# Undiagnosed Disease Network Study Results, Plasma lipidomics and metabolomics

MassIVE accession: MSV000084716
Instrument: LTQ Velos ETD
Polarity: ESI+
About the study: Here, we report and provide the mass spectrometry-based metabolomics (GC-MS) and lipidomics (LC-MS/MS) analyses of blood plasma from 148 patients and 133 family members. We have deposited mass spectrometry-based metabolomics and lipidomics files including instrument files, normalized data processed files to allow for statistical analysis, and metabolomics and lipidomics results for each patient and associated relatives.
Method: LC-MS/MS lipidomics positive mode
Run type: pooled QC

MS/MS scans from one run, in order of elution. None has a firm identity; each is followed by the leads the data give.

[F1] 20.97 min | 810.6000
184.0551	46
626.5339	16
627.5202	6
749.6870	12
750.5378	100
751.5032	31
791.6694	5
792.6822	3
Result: Tentative composition C46H85NO8P+. This scan alone may not settle the call.

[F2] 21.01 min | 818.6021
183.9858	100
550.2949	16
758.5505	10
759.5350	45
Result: Tentative composition C48H85NO7P+. This scan alone may not settle the call.

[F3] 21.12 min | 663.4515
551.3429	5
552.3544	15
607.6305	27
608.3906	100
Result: Composition C42H64O4P+; not identified further. This scan alone may not settle the call. Some main peaks are unassigned, so the spectrum may be mixed.

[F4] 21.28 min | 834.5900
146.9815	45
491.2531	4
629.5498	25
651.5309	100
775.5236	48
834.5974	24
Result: Tentative composition C46H86NNaO8P+.
Assigned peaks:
- m/z 834.5974 precursor
- m/z 775.5236 C43H77NaO8P+ (C3H9N lost)
- m/z 146.9815 C2H5NaO4P+

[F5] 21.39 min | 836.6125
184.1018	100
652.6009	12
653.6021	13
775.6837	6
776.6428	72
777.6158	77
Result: Tentative composition C48H87NO8P+. This scan alone may not settle the call.

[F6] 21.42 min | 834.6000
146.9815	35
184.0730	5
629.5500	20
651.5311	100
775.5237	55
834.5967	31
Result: Tentative composition C46H86NNaO8P+.
Assigned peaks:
- m/z 834.5967 precursor
- m/z 775.5237 C43H77NaO8P+ (C3H9N lost)
- m/z 629.5500 C41H73O4+
- m/z 146.9815 C2H5NaO4P+

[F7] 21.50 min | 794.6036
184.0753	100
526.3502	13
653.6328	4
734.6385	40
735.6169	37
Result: Tentative composition C46H85NO7P+.
Assigned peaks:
- m/z 184.0753 C12H10NO+

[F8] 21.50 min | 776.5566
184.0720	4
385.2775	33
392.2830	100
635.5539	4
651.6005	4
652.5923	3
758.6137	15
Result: Tentative composition C45H79NO7P+.
Assigned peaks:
- m/z 385.2775 C28H35N+•

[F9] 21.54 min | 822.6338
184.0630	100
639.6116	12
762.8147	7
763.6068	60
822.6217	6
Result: Tentative composition C48H89NO7P+. This scan alone may not settle the call.

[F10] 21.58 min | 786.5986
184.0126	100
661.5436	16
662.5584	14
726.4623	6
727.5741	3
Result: Tentative composition C44H85NO8P+. This scan alone may not settle the call.

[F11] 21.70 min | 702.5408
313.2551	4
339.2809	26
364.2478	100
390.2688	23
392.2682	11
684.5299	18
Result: Composition C39H77NO7P+; not identified further. Likely class: Glycerophospholipids. This scan alone may not settle the call.
Assigned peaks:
- m/z 684.5299 C39H75NO6P+ (H2O lost)
- m/z 364.2478 C21H34NO4+

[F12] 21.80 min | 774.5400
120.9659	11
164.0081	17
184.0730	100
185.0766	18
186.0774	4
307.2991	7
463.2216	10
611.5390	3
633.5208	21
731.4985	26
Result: Tentative composition C43H78NNaO7P+. This scan alone may not settle the call.
Assigned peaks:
- m/z 731.4985 C41H73NaO7P+ (C2H5N lost)
- m/z 463.2216 C23H37NaO6P+
- m/z 307.2991 C21H39O+
- m/z 164.0081 C2H8NNaO4P+

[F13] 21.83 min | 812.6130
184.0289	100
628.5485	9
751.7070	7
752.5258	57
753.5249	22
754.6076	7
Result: Composition C46H87NO8P+; not identified further. This scan alone may not settle the call.
Assigned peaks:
- m/z 754.6076 C44H85NO6P+ (C2H2O2 lost)
- m/z 184.0289 C8H9O3P+•

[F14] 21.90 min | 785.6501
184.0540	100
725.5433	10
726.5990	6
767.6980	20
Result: Tentative composition C45H90N2O6P+. This scan alone may not settle the call.

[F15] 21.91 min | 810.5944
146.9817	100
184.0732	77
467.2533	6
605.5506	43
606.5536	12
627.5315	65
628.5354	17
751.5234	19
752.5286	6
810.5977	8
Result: Composition C44H86NNaO8P+; not identified further. This scan alone may not settle the call.
Assigned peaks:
- m/z 810.5977 precursor
- m/z 751.5234 C41H77NaO8P+ (C3H9N lost)
- m/z 605.5506 C39H73O4+
- m/z 467.2533 C23H41NaO6P+
- m/z 146.9817 C2H5NaO4P+
